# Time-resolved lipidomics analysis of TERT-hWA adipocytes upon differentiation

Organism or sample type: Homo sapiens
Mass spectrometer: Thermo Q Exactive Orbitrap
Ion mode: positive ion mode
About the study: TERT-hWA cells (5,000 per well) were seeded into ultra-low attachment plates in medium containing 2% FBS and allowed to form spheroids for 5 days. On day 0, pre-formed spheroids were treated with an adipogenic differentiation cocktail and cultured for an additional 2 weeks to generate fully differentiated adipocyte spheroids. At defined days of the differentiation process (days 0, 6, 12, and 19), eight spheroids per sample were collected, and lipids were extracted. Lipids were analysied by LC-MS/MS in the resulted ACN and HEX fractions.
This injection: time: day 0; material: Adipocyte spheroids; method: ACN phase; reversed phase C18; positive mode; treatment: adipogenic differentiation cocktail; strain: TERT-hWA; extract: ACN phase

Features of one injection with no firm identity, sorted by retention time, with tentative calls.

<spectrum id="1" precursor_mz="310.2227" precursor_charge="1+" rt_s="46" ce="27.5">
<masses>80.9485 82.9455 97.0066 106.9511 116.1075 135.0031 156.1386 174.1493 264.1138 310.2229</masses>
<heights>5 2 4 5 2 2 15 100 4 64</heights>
<ion>"" "" "" "" "" "" "C9H18NO+" "C9H20NO2+" "" "precursor"</ion>
</spectrum>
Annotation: Ion C14H32NO6+, likely [M+H]+ of C14H31NO6; structure open. Confidence 0.89.

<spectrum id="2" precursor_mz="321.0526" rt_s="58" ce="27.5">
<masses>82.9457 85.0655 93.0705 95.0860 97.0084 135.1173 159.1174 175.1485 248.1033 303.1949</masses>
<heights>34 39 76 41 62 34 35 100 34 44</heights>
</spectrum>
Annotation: By mass alone: 95.0860 C7H11+, 93.0705 C7H9+. No formula scored well. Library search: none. The spectrum may be mixed.

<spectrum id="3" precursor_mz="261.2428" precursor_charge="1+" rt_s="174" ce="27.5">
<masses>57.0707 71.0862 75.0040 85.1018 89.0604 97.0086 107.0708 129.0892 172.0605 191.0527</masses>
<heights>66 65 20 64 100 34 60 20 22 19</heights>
<ion>"C4H9+" "C5H11+" "" "C6H13+" "" "" "C4H11O3+" "" "" ""</ion>
</spectrum>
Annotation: [M+H]+ of C15H32O3; probably 2-(2-undecoxyethoxy)ethanol, CCCCCCCCCCCOCCOCCO or a near isomer. Likely class: Organooxygen compounds. Confidence 0.71.
Candidates for C15H32O3 [M+H]+, with the chance of each: 2-(2-undecoxyethoxy)ethanol, CCCCCCCCCCCOCCOCCO (0.71) | not listed (0.29)
